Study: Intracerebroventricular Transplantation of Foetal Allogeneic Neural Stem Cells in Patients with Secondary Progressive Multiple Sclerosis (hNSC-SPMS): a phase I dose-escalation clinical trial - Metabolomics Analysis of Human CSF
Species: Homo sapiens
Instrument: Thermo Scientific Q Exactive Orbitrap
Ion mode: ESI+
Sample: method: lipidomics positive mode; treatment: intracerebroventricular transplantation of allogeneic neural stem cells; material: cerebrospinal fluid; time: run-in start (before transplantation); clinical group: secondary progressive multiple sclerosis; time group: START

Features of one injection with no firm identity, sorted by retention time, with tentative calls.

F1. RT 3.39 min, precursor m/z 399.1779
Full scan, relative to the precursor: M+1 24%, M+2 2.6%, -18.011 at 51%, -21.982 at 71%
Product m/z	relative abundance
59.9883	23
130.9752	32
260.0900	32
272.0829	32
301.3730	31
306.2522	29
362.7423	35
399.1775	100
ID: Ion formula probably C21H28NaO6+. Another ion of the same compound would help confirm this. Some main peaks are unassigned, so the spectrum may be mixed.

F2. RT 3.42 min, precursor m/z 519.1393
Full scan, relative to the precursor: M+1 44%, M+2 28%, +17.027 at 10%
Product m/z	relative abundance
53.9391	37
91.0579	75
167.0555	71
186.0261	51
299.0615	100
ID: Likely siloxane background ion. A better scan would help confirm this. Confidence 0.93.

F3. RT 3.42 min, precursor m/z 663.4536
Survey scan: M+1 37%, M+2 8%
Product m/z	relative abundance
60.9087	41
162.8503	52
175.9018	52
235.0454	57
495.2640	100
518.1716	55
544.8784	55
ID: The ion is C42H64O4P+. A better scan would help confirm this. Some main peaks are unassigned, so the spectrum may be mixed.

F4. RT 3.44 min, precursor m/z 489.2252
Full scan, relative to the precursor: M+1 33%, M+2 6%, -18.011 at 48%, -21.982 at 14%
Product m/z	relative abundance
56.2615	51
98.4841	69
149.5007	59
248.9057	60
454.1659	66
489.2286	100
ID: The ion is C28H34NaO6+. Another ion of the same compound would help confirm this. Some main peaks are unassigned, so the spectrum may be mixed.

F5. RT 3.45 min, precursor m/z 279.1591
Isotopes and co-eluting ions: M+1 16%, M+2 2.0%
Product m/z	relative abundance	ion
57.0707	7	C4H9+
71.0863	7	C5H11+
98.9759	14
116.9860	17
134.9966	22
135.0333	5
149.0233	100	C8H5O3+
153.0069	6
167.0340	5	C8H7O4+
175.0644	4
176.9830	4
177.0433	13
195.0538	6
ID: [M+H]+ of C16H22O4; best candidate, uncertain: MEHP, CCCCC(CC)COC(=O)c1ccccc1C(=O)O. Class: Benzene and substituted derivatives. Confidence 0.54.
Structure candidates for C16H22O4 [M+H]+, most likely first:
MEHP, CCCCC(CC)COC(=O)c1ccccc1C(=O)O (54%)
Dibutyl phthalate, CCCCOC(=O)c1ccccc1C(=O)OCCCC (8%)
Octyl hydrogen phthalate, CCCCCCCCOC(=O)c1ccccc1C(=O)O (6%)
Diisobutyl phthalate, CC(C)COC(=O)c1ccccc1C(=O)OCC(C)C (4%)
something else (28%)

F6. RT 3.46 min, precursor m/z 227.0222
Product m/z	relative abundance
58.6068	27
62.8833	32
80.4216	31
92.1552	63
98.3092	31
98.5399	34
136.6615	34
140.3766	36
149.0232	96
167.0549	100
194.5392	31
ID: Likely siloxane background ion. Confidence 0.95. The spectrum may be mixed.

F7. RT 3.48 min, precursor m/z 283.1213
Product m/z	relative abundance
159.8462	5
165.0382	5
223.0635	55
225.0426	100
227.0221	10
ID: Likely siloxane background ion. Confidence 0.95.

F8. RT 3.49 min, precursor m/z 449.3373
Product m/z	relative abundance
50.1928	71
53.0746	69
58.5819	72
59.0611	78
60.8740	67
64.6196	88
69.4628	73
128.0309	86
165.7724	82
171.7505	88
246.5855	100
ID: Ion formula probably C26H45N2O4+. A better scan would help confirm this. Some main peaks are unassigned, so the spectrum may be mixed. The spectrum may be mixed.

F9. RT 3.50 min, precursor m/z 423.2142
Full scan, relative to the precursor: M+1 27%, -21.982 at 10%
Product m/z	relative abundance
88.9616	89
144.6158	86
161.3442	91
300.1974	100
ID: The ion is C24H32NaO5+. Another ion of the same compound would help confirm this. Some main peaks are unassigned, so the spectrum may be mixed.

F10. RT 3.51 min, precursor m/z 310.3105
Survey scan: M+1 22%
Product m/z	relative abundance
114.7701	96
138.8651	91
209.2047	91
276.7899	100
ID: Ion formula probably C20H40NO+. Some main peaks are unassigned, so the spectrum may be mixed.

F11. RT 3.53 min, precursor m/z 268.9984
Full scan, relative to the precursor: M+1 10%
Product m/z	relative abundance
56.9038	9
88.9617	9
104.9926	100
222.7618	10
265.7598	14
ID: Probably not a sample metabolite as such: salt cluster ion, C6H9O6Na4+. A better scan would help confirm this. Confidence 0.95.

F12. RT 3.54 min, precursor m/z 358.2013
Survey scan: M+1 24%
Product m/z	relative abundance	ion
135.0806	13	C9H11O+
161.0966	15	C11H13O+
191.1066	100	C12H15O2+
240.1388	6	C16H18NO+
255.7156	5
300.0639	10
303.0484	5
311.1134	5
358.2021	7	precursor
ID: [M+NH4]+ of C21H24O4, probably Bisphenol A diglycidyl ether, CC(C)(c1ccc(OCC2CO2)cc1)c1ccc(OCC2CO2)cc1. Class: Benzene and substituted derivatives. Confidence 0.88.
Structure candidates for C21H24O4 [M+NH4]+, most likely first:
Bisphenol A diglycidyl ether, CC(C)(c1ccc(OCC2CO2)cc1)c1ccc(OCC2CO2)cc1 (88%)
something else (12%)

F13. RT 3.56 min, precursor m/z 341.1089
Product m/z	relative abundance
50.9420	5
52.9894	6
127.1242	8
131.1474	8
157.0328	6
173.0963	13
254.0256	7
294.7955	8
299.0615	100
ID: Likely siloxane background ion. A better scan would help confirm this. Confidence 0.93.

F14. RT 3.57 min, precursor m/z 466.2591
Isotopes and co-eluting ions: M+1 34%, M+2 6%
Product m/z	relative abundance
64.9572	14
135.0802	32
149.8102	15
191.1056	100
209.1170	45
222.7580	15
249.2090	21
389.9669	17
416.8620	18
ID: The ion is C28H36NO5+. A better scan would help confirm this.

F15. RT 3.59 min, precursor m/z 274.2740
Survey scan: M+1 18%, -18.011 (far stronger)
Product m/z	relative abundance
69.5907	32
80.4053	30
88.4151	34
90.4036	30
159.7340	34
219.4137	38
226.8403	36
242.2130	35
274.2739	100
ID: Ion formula probably C16H36NO2+. A better scan would help confirm this. Some main peaks are unassigned, so the spectrum may be mixed.

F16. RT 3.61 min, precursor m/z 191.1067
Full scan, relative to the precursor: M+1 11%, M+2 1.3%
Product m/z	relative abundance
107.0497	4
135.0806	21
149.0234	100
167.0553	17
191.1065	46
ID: The ion is C12H15O2+. Another ion of the same compound would help confirm this. Some main peaks are unassigned, so the spectrum may be mixed.
